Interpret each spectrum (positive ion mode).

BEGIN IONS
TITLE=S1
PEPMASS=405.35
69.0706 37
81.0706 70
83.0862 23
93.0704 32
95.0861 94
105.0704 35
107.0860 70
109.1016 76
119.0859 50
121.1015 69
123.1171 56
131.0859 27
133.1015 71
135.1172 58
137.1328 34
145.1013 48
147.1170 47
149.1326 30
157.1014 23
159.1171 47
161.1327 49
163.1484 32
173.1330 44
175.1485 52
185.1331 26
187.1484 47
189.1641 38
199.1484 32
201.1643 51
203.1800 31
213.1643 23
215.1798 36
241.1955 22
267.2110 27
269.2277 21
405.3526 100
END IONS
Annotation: Fragments with one fitting formula: 157.1014 C12H13+, 137.1328 C10H17+, 131.0859 C10H11+, 119.0859 C9H11+, 109.1016 C8H13+, 107.0860 C8H11+, 105.0704 C8H9+, 95.0861 C7H11+, 93.0704 C7H9+, 83.0862 C6H11+, 81.0706 C6H9+, 69.0706 C5H9+. RT = 7.3 min

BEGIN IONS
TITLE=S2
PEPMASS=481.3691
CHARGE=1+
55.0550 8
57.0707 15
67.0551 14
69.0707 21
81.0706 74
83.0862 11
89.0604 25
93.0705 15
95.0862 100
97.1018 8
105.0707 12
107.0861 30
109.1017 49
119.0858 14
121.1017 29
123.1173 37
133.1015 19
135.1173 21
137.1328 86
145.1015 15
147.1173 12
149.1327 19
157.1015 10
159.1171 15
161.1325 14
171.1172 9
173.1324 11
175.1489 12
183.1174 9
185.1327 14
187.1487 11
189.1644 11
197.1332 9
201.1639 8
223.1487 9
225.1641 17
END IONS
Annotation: Fragments with one fitting formula: 171.1172 C13H15+, 157.1015 C12H13+, 137.1328 C10H17+, 119.0858 C9H11+, 109.1017 C8H13+, 107.0861 C8H11+, 105.0707 C8H9+, 97.1018 C7H13+, 95.0862 C7H11+, 93.0705 C7H9+, 89.0604 C4H9O2+, 83.0862 C6H11+, 81.0706 C6H9+, 69.0707 C5H9+, 67.0551 C5H7+, 57.0707 C4H9+, 55.0550 C4H7+. Possible markers: 89.0604 (polyethylene glycol unit). RT = 7.3 min

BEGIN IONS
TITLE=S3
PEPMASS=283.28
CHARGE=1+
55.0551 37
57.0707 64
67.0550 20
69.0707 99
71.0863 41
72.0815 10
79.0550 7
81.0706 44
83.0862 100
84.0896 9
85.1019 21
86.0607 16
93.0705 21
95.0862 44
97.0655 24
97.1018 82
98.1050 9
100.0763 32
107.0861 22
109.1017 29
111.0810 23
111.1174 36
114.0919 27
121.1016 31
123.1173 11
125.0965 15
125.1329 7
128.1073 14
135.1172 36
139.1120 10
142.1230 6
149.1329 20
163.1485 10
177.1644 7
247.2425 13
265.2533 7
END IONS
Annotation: Fragments with one fitting formula: 83.0862 C6H11+, 81.0706 C6H9+, 79.0550 C6H7+, 72.0815 C4H10N+, 71.0863 C5H11+, 69.0707 C5H9+, 67.0550 C5H7+, 57.0707 C4H9+, 55.0551 C4H7+. RT = 7.3 min

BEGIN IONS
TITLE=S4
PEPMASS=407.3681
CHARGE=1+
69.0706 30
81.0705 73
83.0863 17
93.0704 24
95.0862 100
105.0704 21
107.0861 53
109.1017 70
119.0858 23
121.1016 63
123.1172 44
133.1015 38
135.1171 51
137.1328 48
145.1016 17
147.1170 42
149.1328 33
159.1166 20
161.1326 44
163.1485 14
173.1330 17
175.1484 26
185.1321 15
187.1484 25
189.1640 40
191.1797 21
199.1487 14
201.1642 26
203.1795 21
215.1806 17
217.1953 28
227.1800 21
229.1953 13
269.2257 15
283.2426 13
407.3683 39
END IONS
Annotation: Fragments with one fitting formula: 137.1328 C10H17+, 119.0858 C9H11+, 109.1017 C8H13+, 107.0861 C8H11+, 105.0704 C8H9+, 95.0862 C7H11+, 93.0704 C7H9+, 83.0863 C6H11+, 81.0705 C6H9+, 69.0706 C5H9+. RT = 7.3 min

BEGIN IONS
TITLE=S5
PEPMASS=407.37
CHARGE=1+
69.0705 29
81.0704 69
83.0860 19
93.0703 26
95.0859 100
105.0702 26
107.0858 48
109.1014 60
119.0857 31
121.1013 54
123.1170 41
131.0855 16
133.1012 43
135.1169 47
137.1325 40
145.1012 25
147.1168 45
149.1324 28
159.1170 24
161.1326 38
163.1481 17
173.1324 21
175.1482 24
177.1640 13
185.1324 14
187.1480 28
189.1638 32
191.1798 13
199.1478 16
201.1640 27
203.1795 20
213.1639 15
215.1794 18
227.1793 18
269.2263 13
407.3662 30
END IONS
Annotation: Fragments with one fitting formula: 137.1325 C10H17+, 131.0855 C10H11+, 119.0857 C9H11+, 109.1014 C8H13+, 107.0858 C8H11+, 105.0702 C8H9+, 95.0859 C7H11+, 93.0703 C7H9+, 83.0860 C6H11+, 81.0704 C6H9+, 69.0705 C5H9+. RT = 7.2 min

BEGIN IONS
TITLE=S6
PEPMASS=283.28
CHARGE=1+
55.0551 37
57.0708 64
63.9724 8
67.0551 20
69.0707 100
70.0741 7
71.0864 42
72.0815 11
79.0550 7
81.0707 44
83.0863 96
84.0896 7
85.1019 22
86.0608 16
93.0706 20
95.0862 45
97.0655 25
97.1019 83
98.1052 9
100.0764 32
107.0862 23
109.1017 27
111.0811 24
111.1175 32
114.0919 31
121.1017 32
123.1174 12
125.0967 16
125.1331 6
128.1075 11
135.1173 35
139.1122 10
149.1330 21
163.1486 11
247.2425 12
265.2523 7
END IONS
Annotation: Fragments with one fitting formula: 83.0863 C6H11+, 81.0707 C6H9+, 79.0550 C6H7+, 72.0815 C4H10N+, 71.0864 C5H11+, 69.0707 C5H9+, 67.0551 C5H7+, 57.0708 C4H9+, 55.0551 C4H7+. RT = 7.3 min

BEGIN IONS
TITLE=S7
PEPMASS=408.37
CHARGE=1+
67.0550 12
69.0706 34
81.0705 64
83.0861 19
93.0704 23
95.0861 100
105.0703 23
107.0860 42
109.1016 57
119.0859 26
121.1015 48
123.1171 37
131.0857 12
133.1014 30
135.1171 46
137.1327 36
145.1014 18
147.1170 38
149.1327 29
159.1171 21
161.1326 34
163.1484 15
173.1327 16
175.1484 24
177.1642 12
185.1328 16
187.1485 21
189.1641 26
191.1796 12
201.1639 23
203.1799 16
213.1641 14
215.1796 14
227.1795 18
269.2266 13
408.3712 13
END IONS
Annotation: Best ion formula, uncertain: C30H47+. The selected precursor is its M+1 isotope peak. (p = 0.82). RT = 7.2 min

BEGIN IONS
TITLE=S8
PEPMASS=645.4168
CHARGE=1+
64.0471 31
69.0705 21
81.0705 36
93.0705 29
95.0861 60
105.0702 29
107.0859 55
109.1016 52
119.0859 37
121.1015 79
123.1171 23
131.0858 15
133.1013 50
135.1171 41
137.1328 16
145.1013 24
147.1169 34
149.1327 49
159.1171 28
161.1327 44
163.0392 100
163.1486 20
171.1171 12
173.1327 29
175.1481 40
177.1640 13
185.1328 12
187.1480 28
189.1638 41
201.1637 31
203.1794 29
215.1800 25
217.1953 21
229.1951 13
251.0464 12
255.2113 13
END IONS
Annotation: Fragments with one fitting formula: 171.1171 C13H15+, 137.1328 C10H17+, 131.0858 C10H11+, 119.0859 C9H11+, 109.1016 C8H13+, 107.0859 C8H11+, 105.0702 C8H9+, 95.0861 C7H11+, 93.0705 C7H9+, 81.0705 C6H9+, 69.0705 C5H9+. RT = 7.3 min

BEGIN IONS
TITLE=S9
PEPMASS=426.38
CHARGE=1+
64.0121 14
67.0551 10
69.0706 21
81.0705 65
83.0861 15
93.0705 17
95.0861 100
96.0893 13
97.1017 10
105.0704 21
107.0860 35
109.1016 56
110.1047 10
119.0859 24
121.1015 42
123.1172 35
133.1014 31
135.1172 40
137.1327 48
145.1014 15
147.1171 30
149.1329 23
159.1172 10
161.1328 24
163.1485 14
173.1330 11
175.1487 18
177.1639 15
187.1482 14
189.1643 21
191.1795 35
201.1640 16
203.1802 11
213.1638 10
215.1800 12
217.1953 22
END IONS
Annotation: Fragments with one fitting formula: 137.1327 C10H17+, 119.0859 C9H11+, 109.1016 C8H13+, 107.0860 C8H11+, 105.0704 C8H9+, 97.1017 C7H13+, 95.0861 C7H11+, 93.0705 C7H9+, 83.0861 C6H11+, 81.0705 C6H9+, 69.0706 C5H9+, 67.0551 C5H7+. RT = 7.3 min

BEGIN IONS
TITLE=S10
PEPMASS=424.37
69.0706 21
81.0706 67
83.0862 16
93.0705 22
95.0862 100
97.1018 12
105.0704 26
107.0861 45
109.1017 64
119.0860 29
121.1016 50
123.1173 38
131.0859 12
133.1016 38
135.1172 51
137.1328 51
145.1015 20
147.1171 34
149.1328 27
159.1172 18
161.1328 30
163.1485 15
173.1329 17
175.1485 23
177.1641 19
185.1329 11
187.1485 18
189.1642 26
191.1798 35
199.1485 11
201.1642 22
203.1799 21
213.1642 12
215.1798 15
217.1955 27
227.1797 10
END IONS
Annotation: Fragments with one fitting formula: 137.1328 C10H17+, 131.0859 C10H11+, 119.0860 C9H11+, 109.1017 C8H13+, 107.0861 C8H11+, 105.0704 C8H9+, 97.1018 C7H13+, 95.0862 C7H11+, 93.0705 C7H9+, 83.0862 C6H11+, 81.0706 C6H9+, 69.0706 C5H9+. RT = 7.3 min

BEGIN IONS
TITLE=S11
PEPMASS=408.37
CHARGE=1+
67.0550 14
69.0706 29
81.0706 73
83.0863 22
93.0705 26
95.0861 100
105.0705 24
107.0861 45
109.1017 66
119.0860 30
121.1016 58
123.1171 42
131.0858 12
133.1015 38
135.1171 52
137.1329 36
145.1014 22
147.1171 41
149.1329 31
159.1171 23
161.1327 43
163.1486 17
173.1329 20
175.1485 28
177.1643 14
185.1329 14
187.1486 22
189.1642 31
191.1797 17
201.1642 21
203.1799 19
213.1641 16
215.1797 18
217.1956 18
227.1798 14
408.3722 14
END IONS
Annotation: Best ion formula, uncertain: C30H47+. The selected precursor is its M+1 isotope peak. (p = 0.89). RT = 7.3 min

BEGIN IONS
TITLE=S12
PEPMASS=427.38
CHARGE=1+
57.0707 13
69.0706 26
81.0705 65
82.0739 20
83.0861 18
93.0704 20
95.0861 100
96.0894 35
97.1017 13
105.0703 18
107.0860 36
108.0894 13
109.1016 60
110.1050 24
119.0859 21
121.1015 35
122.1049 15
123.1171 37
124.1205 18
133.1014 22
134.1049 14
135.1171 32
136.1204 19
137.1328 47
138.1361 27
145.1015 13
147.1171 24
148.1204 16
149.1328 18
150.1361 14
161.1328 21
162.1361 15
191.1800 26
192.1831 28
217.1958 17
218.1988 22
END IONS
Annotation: Fragments with one fitting formula: 137.1328 C10H17+, 119.0859 C9H11+, 109.1016 C8H13+, 107.0860 C8H11+, 105.0703 C8H9+, 97.1017 C7H13+, 95.0861 C7H11+, 93.0704 C7H9+, 83.0861 C6H11+, 81.0705 C6H9+, 69.0706 C5H9+, 57.0707 C4H9+. RT = 7.2 min

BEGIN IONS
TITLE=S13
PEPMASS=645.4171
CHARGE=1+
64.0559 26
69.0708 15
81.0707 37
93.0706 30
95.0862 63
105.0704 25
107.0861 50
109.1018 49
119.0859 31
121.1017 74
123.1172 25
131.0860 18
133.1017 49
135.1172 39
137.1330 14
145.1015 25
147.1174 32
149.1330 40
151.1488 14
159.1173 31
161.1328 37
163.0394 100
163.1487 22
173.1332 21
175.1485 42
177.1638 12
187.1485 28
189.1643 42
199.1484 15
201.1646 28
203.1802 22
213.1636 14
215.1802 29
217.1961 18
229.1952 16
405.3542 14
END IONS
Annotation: Fragments with one fitting formula: 151.1488 C11H19+, 137.1330 C10H17+, 131.0860 C10H11+, 119.0859 C9H11+, 109.1018 C8H13+, 107.0861 C8H11+, 105.0704 C8H9+, 95.0862 C7H11+, 93.0706 C7H9+, 81.0707 C6H9+, 69.0708 C5H9+. RT = 7.3 min

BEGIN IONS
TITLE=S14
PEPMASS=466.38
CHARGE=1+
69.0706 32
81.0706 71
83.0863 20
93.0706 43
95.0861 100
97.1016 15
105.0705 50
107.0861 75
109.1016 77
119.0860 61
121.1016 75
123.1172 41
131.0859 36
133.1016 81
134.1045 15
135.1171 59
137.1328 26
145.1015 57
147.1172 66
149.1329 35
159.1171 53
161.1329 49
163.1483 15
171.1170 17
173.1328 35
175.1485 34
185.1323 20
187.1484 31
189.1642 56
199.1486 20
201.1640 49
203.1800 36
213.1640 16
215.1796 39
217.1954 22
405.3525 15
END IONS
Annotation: Fragments with one fitting formula: 171.1170 C13H15+, 137.1328 C10H17+, 131.0859 C10H11+, 119.0860 C9H11+, 109.1016 C8H13+, 107.0861 C8H11+, 105.0705 C8H9+, 97.1016 C7H13+, 95.0861 C7H11+, 93.0706 C7H9+, 83.0863 C6H11+, 81.0706 C6H9+, 69.0706 C5H9+. RT = 7.3 min

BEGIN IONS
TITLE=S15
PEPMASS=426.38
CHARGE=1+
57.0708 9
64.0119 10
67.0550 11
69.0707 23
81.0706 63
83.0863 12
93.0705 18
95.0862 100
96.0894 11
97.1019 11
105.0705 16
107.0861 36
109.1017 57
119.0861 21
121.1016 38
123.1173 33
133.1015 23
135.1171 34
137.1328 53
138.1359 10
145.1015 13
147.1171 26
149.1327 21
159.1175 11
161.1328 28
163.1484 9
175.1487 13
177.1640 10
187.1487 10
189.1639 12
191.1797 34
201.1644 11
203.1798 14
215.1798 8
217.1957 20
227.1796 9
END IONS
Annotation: Fragments with one fitting formula: 137.1328 C10H17+, 119.0861 C9H11+, 109.1017 C8H13+, 107.0861 C8H11+, 105.0705 C8H9+, 97.1019 C7H13+, 95.0862 C7H11+, 93.0705 C7H9+, 83.0863 C6H11+, 81.0706 C6H9+, 69.0707 C5H9+, 67.0550 C5H7+, 57.0708 C4H9+. RT = 7.3 min

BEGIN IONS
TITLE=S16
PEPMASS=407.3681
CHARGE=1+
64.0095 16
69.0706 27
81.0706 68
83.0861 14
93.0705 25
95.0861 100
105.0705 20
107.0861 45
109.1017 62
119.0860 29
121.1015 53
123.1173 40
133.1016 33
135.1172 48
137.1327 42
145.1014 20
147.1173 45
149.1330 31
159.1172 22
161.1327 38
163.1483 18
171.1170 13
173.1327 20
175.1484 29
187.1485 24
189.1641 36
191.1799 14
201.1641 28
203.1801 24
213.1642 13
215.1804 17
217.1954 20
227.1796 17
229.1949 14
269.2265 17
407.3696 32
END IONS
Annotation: Fragments with one fitting formula: 171.1170 C13H15+, 137.1327 C10H17+, 119.0860 C9H11+, 109.1017 C8H13+, 107.0861 C8H11+, 105.0705 C8H9+, 95.0861 C7H11+, 93.0705 C7H9+, 83.0861 C6H11+, 81.0706 C6H9+, 69.0706 C5H9+. RT = 7.3 min

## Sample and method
Sample origin: Euphorbiaceae
Instrument: Q-Exactive Plus
Study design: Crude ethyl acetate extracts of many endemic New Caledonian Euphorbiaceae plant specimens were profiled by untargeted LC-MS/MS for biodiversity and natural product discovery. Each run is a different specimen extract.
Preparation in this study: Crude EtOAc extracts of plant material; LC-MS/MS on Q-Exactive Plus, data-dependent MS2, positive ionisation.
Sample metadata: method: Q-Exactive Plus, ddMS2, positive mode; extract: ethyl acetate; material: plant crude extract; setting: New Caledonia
Project: New Caledonian Euphorbiaceae part2
MassIVE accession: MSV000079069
